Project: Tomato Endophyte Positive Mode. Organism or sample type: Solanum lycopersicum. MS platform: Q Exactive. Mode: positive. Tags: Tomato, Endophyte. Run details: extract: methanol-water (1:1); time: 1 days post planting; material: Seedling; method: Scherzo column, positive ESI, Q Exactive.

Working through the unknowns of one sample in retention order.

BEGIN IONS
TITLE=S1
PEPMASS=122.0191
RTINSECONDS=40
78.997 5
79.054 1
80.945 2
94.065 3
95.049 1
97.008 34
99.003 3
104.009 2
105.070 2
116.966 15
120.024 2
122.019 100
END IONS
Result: Unassigned.

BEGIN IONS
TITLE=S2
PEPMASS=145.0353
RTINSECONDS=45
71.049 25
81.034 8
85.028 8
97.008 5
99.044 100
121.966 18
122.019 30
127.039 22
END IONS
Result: Fragments with one fitting formula: 99.044 C5H7O2+, 85.028 C4H5O2+, 71.049 C4H7O+.

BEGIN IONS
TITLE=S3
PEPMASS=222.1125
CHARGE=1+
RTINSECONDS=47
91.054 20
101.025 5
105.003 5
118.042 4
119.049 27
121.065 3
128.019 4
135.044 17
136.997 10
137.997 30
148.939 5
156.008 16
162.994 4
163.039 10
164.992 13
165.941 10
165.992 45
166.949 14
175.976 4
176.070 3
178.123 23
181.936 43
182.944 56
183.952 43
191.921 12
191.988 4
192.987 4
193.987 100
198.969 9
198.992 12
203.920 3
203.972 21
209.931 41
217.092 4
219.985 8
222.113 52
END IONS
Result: Neutral losses: CO2 to 178.123, C3H9N to 163.039. Assigned ions: 178.123 C11H16NO+, 119.049 C8H7O+, 91.054 C7H7+. Ion C12H16NO3+, likely [M+H]+ of C12H15NO3; structure open.

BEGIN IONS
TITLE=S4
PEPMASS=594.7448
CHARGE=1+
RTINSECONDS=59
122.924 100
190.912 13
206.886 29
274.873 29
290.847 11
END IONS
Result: Reads as inorganic or metal-containing ion.

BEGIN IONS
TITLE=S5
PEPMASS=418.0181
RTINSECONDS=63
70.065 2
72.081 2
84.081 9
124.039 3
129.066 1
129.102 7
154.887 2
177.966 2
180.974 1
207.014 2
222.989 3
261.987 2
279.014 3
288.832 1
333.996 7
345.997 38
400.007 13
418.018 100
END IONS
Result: Neutral losses: H2O to 400.007. Fragments with one fitting formula: 129.102 C6H13N2O+, 124.039 C6H6NO2+, 84.081 C5H10N+, 72.081 C4H10N+. Commonly read as 84.081 (lysine or pipecolate immonium), though other structures fit.

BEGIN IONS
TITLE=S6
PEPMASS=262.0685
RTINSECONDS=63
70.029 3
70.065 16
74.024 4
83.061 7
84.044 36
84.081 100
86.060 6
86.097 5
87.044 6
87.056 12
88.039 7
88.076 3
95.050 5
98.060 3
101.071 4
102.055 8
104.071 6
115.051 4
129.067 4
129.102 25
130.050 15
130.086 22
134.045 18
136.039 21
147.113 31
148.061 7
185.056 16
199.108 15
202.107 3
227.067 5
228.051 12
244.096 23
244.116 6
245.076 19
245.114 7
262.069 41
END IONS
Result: Fragments with one fitting formula: 130.050 C5H8NO3+, 87.056 C3H7N2O+, 84.081 C5H10N+, 84.044 C4H6NO+, 70.065 C4H8N+. Commonly read as 84.081 (lysine or pipecolate immonium), 84.044 (glutamate or glutamine fragment), 70.065 (proline immonium), though other structures fit.

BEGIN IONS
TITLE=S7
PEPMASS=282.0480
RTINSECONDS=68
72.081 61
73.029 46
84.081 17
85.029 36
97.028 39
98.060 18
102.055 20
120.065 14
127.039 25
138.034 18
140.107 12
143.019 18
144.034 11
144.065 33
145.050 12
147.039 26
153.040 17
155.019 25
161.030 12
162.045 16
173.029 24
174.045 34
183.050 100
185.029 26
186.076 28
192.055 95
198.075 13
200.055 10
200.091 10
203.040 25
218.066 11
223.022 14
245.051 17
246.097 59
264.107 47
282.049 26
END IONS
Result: Fragments with one fitting formula: 144.065 C6H10NO3+, 97.028 C5H5O2+, 85.029 C4H5O2+, 73.029 C3H5O2+, 72.081 C4H10N+.

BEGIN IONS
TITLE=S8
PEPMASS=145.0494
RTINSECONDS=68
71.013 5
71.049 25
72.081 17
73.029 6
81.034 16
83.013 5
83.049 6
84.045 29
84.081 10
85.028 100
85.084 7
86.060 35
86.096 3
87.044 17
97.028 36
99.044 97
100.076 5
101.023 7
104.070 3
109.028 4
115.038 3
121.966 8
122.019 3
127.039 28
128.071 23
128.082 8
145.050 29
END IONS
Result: Neutral losses: H2O to 127.039, CH2O2 to 99.044, C2H4O2 to 85.028, C2H2O3 to 71.049. Fragments with one fitting formula: 127.039 C6H7O3+, 99.044 C5H7O2+, 97.028 C5H5O2+, 85.028 C4H5O2+, 84.045 C4H6NO+. Commonly read as 84.045 (glutamate or glutamine fragment), though other structures fit.

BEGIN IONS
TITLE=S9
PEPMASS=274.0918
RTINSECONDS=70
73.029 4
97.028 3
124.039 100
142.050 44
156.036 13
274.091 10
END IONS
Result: Neutral losses: C5H8O4 to 142.050. Assigned ions: 142.050 C6H8NO3+, 124.039 C6H6NO2+. Ion C11H16NO7+, likely [M+H]+ of C11H15NO7; structure open.

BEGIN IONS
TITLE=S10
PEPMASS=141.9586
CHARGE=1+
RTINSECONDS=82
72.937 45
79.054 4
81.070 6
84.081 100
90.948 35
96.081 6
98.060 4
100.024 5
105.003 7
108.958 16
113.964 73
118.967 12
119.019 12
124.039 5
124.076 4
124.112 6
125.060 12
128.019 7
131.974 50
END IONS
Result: Reads as inorganic or metal-containing ion.

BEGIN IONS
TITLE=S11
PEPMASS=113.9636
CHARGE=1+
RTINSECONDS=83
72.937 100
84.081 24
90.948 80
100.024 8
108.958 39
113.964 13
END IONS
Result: Probably not a sample metabolite as such: iron adduct ion, FeC2H4NO+.

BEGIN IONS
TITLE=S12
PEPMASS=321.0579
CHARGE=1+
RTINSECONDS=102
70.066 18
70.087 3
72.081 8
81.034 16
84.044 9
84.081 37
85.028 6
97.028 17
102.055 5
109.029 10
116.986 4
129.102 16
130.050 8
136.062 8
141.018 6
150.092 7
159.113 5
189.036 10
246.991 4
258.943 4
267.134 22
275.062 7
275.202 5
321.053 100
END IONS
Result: Fragments with one fitting formula: 129.102 C6H13N2O+, 109.029 C6H5O2+, 84.081 C5H10N+, 81.034 C5H5O+, 70.066 C4H8N+. Commonly read as 84.081 (lysine or pipecolate immonium), 70.066 (proline immonium), though other structures fit.

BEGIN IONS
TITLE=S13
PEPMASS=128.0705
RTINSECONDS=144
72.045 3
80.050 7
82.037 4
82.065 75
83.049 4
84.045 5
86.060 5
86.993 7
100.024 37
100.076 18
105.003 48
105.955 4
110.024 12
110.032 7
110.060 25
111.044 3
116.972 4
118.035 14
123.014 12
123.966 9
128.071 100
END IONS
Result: Neutral losses: H2O to 110.060, CO to 100.076, CH2O2 to 82.065. Assigned ions: 110.060 C6H8NO+, 100.076 C5H10NO+, 82.065 C5H8N+, 80.050 C5H6N+. Ion formula C6H10NO2+; adduct and structure open.

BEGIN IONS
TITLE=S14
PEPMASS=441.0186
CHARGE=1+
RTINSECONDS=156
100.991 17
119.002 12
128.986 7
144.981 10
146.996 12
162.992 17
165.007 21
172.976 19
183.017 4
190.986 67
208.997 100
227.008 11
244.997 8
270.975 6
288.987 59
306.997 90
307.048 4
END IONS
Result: Candidate ion formulas, none certain: C11H13N4O13S+ 0.09.

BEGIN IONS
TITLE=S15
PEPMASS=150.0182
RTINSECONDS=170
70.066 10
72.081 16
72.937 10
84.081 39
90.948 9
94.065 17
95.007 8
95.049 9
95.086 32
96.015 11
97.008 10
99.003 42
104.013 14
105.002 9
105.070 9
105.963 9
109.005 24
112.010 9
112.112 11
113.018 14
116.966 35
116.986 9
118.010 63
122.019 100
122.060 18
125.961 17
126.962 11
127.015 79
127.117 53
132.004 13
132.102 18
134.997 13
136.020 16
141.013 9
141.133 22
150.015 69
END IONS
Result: Neutral losses: CH2O2 to 104.013.

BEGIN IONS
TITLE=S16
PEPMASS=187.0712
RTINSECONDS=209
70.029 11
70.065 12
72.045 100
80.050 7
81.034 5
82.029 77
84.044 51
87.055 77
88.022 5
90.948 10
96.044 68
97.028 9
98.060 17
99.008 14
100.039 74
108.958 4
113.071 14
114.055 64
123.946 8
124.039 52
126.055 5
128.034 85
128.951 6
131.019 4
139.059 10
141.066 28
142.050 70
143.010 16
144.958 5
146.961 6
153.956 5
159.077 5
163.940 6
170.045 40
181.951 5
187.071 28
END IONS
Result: Neutral losses: NH3 to 170.045, CH3NO to 142.050, CH2O2 to 141.066, C2H2O3 to 113.071. Assigned ions: 128.034 C5H6NO3+, 72.045 C3H6NO+. [M+H-H2O]+ of C7H12N2O5; a weak lead is CC(NC(CC(N)=O)C(=O)O)C(=O)O or something close to it.
Possible structures for C7H12N2O5 [M+H-H2O]+ (probability): CC(NC(CC(N)=O)C(=O)O)C(=O)O (0.34); other (0.66)
